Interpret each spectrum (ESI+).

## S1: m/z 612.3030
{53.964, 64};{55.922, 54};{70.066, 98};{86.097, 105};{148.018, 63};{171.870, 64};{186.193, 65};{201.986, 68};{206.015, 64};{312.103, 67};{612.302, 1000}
Ion formula probably C34H43N3NaO6+. Another ion of the same compound would help confirm this. Retention time: 232 s.
Assigned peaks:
  612.302 = C34H43N3NaO6+ (precursor)
  312.103 = C21H14NO2+
  86.097 = C5H12N+
  70.066 = C4H8N+

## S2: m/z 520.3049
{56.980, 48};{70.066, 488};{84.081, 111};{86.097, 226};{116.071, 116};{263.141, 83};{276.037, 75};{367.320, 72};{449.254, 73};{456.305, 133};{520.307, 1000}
Ion formula probably C27H47NNaO5S+. This scan alone may not settle the call. Retention time: 234 s.
Assigned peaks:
  520.307 = C27H47NNaO5S+ (precursor)
  116.071 = C5H10NO2+
  86.097 = C5H12N+
  84.081 = C5H10N+
  70.066 = C4H8N+
  56.980 = C2HS+

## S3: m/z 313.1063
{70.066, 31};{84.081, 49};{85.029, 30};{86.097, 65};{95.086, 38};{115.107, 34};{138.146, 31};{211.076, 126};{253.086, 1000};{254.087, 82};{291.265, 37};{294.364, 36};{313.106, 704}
Ion formula probably C18H17O5+. This scan alone may not settle the call. Retention time: 234 s.
Assigned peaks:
  313.106 = C18H17O5+ (precursor)
  253.086 = C16H13O3+ loss of C2H4O2
  211.076 = C14H11O2+

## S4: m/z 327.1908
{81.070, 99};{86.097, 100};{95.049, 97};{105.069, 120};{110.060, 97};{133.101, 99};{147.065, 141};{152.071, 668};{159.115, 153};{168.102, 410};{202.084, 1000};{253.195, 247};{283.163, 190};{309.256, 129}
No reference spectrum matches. Candidate ion formulas, none certain: C16H27N2O5+ (score 0.31, explains 72%). Small ions: 152.071 C8H10NO2+, 110.060 C6H8NO+, 105.069 C8H9+, 95.049 C6H7O+, 86.097 C5H12N+, 81.070 C6H9+. Retention time: 235 s.

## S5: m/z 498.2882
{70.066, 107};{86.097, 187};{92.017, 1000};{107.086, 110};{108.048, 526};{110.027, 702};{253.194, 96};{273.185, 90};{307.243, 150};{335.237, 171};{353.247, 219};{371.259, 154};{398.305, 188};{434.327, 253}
Ion formula probably C26H44NO6S+. Retention time: 235 s.
Assigned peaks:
  434.327 = C26H44NO4+ loss of O2S
  398.305 = C26H40NO2+ loss of H4O4S
  371.259 = C24H35O3+
  353.247 = C24H33O2+
  335.237 = C24H31O+
  307.243 = C23H31+
  273.185 = C18H25O2+
  110.027 = C2H8NO2S+
  108.048 = C3H10NOS+
  107.086 = C8H11+
  92.017 = C2H6NOS+
  86.097 = C5H12N+
  70.066 = C4H8N+

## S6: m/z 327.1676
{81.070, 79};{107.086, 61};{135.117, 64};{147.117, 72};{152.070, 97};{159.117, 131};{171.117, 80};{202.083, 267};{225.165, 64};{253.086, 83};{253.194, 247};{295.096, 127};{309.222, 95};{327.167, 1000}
Ion formula probably C17H24N2NaO3+. This scan alone may not settle the call. Retention time: 236 s.
Assigned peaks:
  327.167 = C17H24N2NaO3+ (precursor)
  202.083 = C10H13NNaO2+
  171.117 = C13H15+
  159.117 = C12H15+
  152.070 = C8H10NO2+
  147.117 = C11H15+
  135.117 = C10H15+
  107.086 = C8H11+
  81.070 = C6H9+

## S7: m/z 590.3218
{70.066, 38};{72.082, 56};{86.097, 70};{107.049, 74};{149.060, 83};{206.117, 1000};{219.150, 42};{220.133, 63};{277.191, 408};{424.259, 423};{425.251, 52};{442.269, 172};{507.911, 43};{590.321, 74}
Likely formula C34H43N3O6 ([M+H]+, ion C34H44N3O6+). This scan alone may not settle the call. Retention time: 237 s.
Assigned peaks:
  590.321 = C34H44N3O6+ (precursor)
  424.259 = C25H34N3O3+
  277.191 = C16H25N2O2+
  220.133 = C13H18NO2+
  219.150 = C13H19N2O+
  206.117 = C12H16NO2+
  149.060 = C9H9O2+
  107.049 = C7H7O+
  86.097 = C5H12N+
  72.082 = C4H10N+
Ranked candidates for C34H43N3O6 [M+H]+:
  0.16 O=C(CCc1ccc(O)cc1)NCCCCN(CCCNC(=O)CCc1ccc(O)cc1)C(=O)CCc1ccc(O)cc1 (in silico)
  0.84 other

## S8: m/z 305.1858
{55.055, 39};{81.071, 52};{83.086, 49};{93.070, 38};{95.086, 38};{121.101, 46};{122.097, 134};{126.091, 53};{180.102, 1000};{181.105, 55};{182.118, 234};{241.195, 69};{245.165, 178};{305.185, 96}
Ion formula probably C17H25N2O3+. Another ion of the same compound would help confirm this. Retention time: 238 s.
Assigned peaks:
  305.185 = C17H25N2O3+ (precursor)
  245.165 = C15H21N2O+ loss of C2H4O2
  182.118 = C10H16NO2+
  180.102 = C10H14NO2+
  126.091 = C7H12NO+
  122.097 = C8H12N+
  121.101 = C9H13+
  83.086 = C6H11+
  81.071 = C6H9+

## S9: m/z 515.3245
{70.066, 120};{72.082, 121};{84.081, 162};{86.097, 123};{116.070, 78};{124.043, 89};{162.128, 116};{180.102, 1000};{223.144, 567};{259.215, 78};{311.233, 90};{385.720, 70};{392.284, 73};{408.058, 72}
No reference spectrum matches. Formula: undetermined. Small ions: 162.128 C11H16N+, 116.070 C5H10NO2+, 86.097 C5H12N+, 84.081 C5H10N+, 72.082 C4H10N+, 70.066 C4H8N+. Often a marker: 84.081 (lysine or pipecolate immonium); isomers are possible. Retention time: 238 s.

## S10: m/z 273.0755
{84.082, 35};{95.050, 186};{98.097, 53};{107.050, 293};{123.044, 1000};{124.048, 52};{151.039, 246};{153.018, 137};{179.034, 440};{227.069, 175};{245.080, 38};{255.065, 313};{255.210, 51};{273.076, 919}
[M+H]+ of C15H12O5; best candidate, uncertain: BIDD:ER0071, O=C1c2c(O)cc(O)cc2OCC1c1ccc(O)cc1. Retention time: 239 s.
Assigned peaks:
  273.076 = C15H13O5+ (precursor)
  255.065 = C15H11O4+ loss of H2O
  179.034 = C9H7O4+ loss of C6H6O
  153.018 = C7H5O4+
  151.039 = C8H7O3+
  123.044 = C7H7O2+
  107.050 = C7H7O+
  95.050 = C6H7O+
Ranked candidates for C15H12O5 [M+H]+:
  0.52 BIDD:ER0071, O=C1c2c(O)cc(O)cc2OCC1c1ccc(O)cc1
  0.18 6-Hydroxydihydrodaidzein, O=C1c2cc(O)c(O)cc2OCC1c1ccc(O)cc1
  0.05 8-Hydroxydihydrodaidzein, O=C1c2ccc(O)c(O)c2OCC1c1ccc(O)cc1
  0.04 7,8-dihydroxy-3-(4-hydroxyphenyl)-3,4-dihydrochromen-2-one, O=C1Oc2c(ccc(O)c2O)CC1c1ccc(O)cc1
  0.21 other

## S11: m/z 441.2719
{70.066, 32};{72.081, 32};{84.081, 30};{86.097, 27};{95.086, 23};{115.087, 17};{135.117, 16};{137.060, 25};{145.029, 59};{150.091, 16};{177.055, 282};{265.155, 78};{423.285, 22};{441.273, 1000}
Likely formula C24H38N2O4 ([M+Na]+, ion C24H38N2NaO4+). Retention time: 240 s.
Assigned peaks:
  441.273 = C24H38N2NaO4+ (precursor)
  265.155 = C14H21N2O3+
  177.055 = C10H9O3+
  150.091 = C9H12NO+
  145.029 = C9H5O2+
  137.060 = C8H9O2+
  135.117 = C10H15+
  115.087 = C5H11N2O+
  95.086 = C7H11+
  86.097 = C5H12N+
  84.081 = C5H10N+
  72.081 = C4H10N+
  70.066 = C4H8N+
Ranked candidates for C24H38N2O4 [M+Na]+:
  0.20 CCCCCCCCCC(=O)NCCCCNC(=O)C=Cc1ccc(O)c(OC)c1 (in silico)
  0.80 other

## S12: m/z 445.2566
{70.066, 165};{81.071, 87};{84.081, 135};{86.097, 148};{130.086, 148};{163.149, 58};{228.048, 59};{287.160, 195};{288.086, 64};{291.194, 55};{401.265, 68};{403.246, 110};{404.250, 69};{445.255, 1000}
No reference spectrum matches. Formula: undetermined. Precursor loses C2H2O to 403.246. Small ions: 163.149 C12H19+, 130.086 C6H12NO2+, 86.097 C5H12N+, 84.081 C5H10N+, 81.071 C6H9+, 70.066 C4H8N+. Often a marker: 86.097 (leucine or isoleucine immonium), 84.081 (lysine or pipecolate immonium), 70.066 (proline immonium); isomers are possible. Retention time: 241 s.

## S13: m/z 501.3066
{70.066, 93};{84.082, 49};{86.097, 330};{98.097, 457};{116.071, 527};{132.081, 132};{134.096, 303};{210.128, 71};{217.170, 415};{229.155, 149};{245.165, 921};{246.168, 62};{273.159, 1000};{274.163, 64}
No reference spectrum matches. Candidate ion formulas, none certain: C27H41N4O5+ (score 0.11, explains 87%). Small ions: 134.096 C9H12N+, 132.081 C9H10N+, 116.071 C5H10NO2+, 98.097 C6H12N+, 86.097 C5H12N+, 70.066 C4H8N+. Often a marker: 86.097 (leucine or isoleucine immonium); isomers are possible. Retention time: 241 s.

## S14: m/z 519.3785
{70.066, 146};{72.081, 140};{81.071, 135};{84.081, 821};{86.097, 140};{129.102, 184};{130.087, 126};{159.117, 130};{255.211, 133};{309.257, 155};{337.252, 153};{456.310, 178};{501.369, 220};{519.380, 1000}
Likely formula C30H50N2O5 ([M+H]+, ion C30H51N2O5+). Retention time: 241 s.
Assigned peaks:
  519.380 = C30H51N2O5+ (precursor)
  501.369 = C30H49N2O4+ loss of H2O
  255.211 = C19H27+
  159.117 = C12H15+
  130.087 = C6H12NO2+
  129.102 = C6H13N2O+
  86.097 = C5H12N+
  84.081 = C5H10N+
  81.071 = C6H9+
  72.081 = C4H10N+
  70.066 = C4H8N+
Ranked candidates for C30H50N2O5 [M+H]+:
  0.16 CC(=CCC(=O)NC(CCCCN)C(=O)O)C1CCC2C3C(O)CC4CC(O)CCC4(C)C3CCC12C (in silico)
  0.84 other

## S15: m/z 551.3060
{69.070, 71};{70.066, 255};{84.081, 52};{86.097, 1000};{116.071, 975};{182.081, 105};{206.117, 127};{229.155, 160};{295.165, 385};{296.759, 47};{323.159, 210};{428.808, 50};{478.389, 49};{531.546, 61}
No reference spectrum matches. Formula: undetermined. Small ions: 116.071 C5H10NO2+, 86.097 C5H12N+, 84.081 C5H10N+, 70.066 C4H8N+, 69.070 C5H9+. Often a marker: 86.097 (leucine or isoleucine immonium), 70.066 (proline immonium); isomers are possible. Retention time: 242 s.

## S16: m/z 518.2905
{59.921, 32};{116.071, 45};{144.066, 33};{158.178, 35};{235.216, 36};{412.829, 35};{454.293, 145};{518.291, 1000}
Ion formula probably C27H45NNaO5S+. Retention time: 244 s.
Assigned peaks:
  518.291 = C27H45NNaO5S+ (precursor)
  454.293 = C26H41NNaO4+ loss of CH4OS
  144.066 = C6H10NO3+
  116.071 = C5H10NO2+

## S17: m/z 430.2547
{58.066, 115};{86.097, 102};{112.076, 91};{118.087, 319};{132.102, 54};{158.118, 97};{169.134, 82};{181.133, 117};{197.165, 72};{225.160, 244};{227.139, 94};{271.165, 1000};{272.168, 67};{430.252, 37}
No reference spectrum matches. Candidate ion formulas, none certain: C20H36N3O7+ (score 0.11, explains 90%). Small ions: 169.134 C9H17N2O+, 158.118 C8H16NO2+, 132.102 C6H14NO2+, 118.087 C5H12NO2+, 112.076 C6H10NO+, 86.097 C5H12N+. Retention time: 244 s.

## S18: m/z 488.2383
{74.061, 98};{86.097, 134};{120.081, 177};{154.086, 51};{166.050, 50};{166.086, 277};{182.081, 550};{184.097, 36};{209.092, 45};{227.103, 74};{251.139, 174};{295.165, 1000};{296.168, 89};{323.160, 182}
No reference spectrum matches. Candidate ion formulas, none certain: C25H34N3O7+ (score 0.38, explains 90%). Small ions: 154.086 C8H12NO2+, 120.081 C8H10N+, 86.097 C5H12N+, 74.061 C3H8NO+. Often a marker: 120.081 (phenylalanine immonium); isomers are possible. Retention time: 250 s.

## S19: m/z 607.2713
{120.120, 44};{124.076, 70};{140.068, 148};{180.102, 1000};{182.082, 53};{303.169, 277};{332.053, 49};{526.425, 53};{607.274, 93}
Likely formula C30H40N4O8 ([M+Na]+, ion C30H40N4NaO8+). Another ion of the same compound would help confirm this. Retention time: 250 s.
Assigned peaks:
  607.274 = C30H40N4NaO8+ (precursor)
  303.169 = C15H24N2NaO3+
  182.082 = C9H12NO3+
  180.102 = C10H14NO2+
  140.068 = C5H11NNaO2+
  124.076 = C7H10NO+

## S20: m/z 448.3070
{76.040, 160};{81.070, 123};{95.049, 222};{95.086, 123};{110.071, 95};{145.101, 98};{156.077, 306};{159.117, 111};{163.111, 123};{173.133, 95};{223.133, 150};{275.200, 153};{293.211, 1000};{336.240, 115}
Ion formula probably C26H42NO5+. This scan alone may not settle the call. Retention time: 251 s.
Assigned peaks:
  293.211 = C18H29O3+
  275.200 = C18H27O2+
  223.133 = C13H19O3+
  173.133 = C13H17+
  163.111 = C11H15O+
  159.117 = C12H15+
  145.101 = C11H13+
  95.086 = C7H11+
  95.049 = C6H7O+
  81.070 = C6H9+
  76.040 = C2H6NO2+

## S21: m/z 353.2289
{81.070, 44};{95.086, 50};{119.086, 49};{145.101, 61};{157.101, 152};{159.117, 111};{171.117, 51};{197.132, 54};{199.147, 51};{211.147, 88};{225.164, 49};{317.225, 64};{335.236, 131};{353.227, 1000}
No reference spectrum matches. Formula: undetermined. Small ions: 171.117 C13H15+, 159.117 C12H15+, 157.101 C12H13+, 145.101 C11H13+, 119.086 C9H11+, 95.086 C7H11+, 81.070 C6H9+. Retention time: 252 s.

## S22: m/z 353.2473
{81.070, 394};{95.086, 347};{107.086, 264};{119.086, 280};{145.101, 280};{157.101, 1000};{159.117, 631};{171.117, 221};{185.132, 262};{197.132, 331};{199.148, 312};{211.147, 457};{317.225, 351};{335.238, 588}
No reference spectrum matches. Formula: undetermined. Precursor loses H2O to 335.238. Small ions: 171.117 C13H15+, 159.117 C12H15+, 157.101 C12H13+, 145.101 C11H13+, 119.086 C9H11+, 107.086 C8H11+, 95.086 C7H11+, 81.070 C6H9+. Retention time: 252 s.

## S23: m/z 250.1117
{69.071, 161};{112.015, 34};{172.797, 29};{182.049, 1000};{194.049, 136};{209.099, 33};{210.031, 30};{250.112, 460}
[M+H]+ of C11H15N5S; best candidate, uncertain: N-(3-methylbut-2-enyl)-2-methylsulfanyl-7H-purin-6-amine, CSc1nc(NCC=C(C)C)c2[nH]cnc2n1. Retention time: 253 s.
Assigned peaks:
  250.112 = C11H16N5S+ (precursor)
  194.049 = C7H8N5S+ loss of C4H8
  182.049 = C6H8N5S+ loss of C5H8
  69.071 = C5H9+
Ranked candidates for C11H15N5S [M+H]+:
  0.61 N-(3-methylbut-2-enyl)-2-methylsulfanyl-7H-purin-6-amine, CSc1nc(NCC=C(C)C)c2[nH]cnc2n1
  0.39 other

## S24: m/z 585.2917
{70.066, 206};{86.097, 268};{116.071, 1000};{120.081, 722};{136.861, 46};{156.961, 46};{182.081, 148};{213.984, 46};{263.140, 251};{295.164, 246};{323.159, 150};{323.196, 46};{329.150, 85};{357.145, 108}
Likely formula C30H40N4O8 ([M+H]+, ion C30H41N4O8+). Retention time: 253 s.
Assigned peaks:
  357.145 = C19H21N2O5+
  329.150 = C18H21N2O4+
  323.196 = C17H27N2O4+
  263.140 = C14H19N2O3+
  182.081 = C9H12NO3+
  120.081 = C8H10N+
  116.071 = C5H10NO2+
  86.097 = C5H12N+
  70.066 = C4H8N+

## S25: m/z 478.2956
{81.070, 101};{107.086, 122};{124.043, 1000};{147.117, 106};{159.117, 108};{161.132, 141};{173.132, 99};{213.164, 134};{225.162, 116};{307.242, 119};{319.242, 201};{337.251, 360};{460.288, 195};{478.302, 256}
Ion formula probably C27H44NO4S+. This scan alone may not settle the call. Retention time: 254 s.
Assigned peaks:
  478.302 = C27H44NO4S+ (precursor)
  460.288 = C27H42NO3S+ loss of H2O
  319.242 = C24H31+
  307.242 = C23H31+
  213.164 = C16H21+
  173.132 = C13H17+
  161.132 = C12H17+
  159.117 = C12H15+
  147.117 = C11H15+
  124.043 = C3H10NO2S+
  107.086 = C8H11+
  81.070 = C6H9+

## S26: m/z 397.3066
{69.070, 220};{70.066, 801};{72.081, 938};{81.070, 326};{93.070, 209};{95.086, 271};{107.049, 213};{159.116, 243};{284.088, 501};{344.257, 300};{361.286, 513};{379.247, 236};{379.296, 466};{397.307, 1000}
Ion formula probably C22H41N2O4+. This scan alone may not settle the call. Retention time: 254 s.
Assigned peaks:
  397.307 = C22H41N2O4+ (precursor)
  379.296 = C22H39N2O3+ loss of H2O
  361.286 = C22H37N2O2+ loss of 2 H2O
  159.116 = C12H15+
  107.049 = C7H7O+
  95.086 = C7H11+
  93.070 = C7H9+
  81.070 = C6H9+
  72.081 = C4H10N+
  70.066 = C4H8N+
  69.070 = C5H9+

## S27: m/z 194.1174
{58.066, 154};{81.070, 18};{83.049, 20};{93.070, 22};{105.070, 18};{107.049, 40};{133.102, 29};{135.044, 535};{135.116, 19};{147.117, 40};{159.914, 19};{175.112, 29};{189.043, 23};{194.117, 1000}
[M]+ of C11H16NO2; best candidate, uncertain: (4-carboxyphenyl)methyl-trimethylazanium, C[N+](C)(C)Cc1ccc(C(=O)O)cc1. Retention time: 254 s.
Assigned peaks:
  194.117 = C11H16NO2+ (precursor)
  135.044 = C8H7O2+ loss of C3H9N
  133.102 = C10H13+ loss of CH3NO2
  107.049 = C7H7O+ loss of C4H9NO
  93.070 = C7H9+
  58.066 = C3H8N+
Ranked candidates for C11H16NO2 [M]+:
  0.55 (4-carboxyphenyl)methyl-trimethylazanium, C[N+](C)(C)Cc1ccc(C(=O)O)cc1
  0.06 (3-carboxyphenyl)methyl-trimethylazanium, C[N+](C)(C)Cc1cccc(C(=O)O)c1
  0.39 other

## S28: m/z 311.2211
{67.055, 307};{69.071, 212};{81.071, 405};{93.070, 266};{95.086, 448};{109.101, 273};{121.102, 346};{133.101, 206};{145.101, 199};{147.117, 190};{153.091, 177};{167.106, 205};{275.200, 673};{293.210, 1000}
Ion formula C18H31O4+; adduct and structure open. Likely class: Fatty Acyls. Retention time: 257 s.
Assigned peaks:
  275.200 = C18H27O2+ loss of 2 H2O
  167.106 = C10H15O2+
  153.091 = C9H13O2+
  147.117 = C11H15+
  145.101 = C11H13+
  133.101 = C10H13+
  121.102 = C9H13+
  109.101 = C8H13+
  95.086 = C7H11+
  93.070 = C7H9+
  81.071 = C6H9+
  69.071 = C5H9+
  67.055 = C5H7+

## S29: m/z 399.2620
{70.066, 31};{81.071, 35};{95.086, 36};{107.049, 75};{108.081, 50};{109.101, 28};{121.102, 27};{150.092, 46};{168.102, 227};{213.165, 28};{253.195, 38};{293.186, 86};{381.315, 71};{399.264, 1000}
Likely formula C22H36N2O3 ([M+Na]+, ion C22H36N2NaO3+). Another ion of the same compound would help confirm this. Retention time: 258 s.
Assigned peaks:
  399.264 = C22H36N2NaO3+ (precursor)
  293.186 = C16H25N2O3+
  253.195 = C19H25+
  213.165 = C16H21+
  168.102 = C9H14NO2+
  150.092 = C9H12NO+
  121.102 = C9H13+
  109.101 = C8H13+
  108.081 = C7H10N+
  107.049 = C7H7O+
  95.086 = C7H11+
  81.071 = C6H9+
  70.066 = C4H8N+

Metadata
Organism: Rattus norvegicus
Acquired on: Q Exactive
Sample metadata: time: time point 1; method: C18 reverse phase, positive mode, Q Exactive; treatment: control diet; strain: Sprague Dawley; material: feces; latitude and longitude as deposited: 42.06 N, 87.67 W; extract: methanol-water methanol-water (1:1)
Title: ONR Primary - Stool and Plasma
Tags: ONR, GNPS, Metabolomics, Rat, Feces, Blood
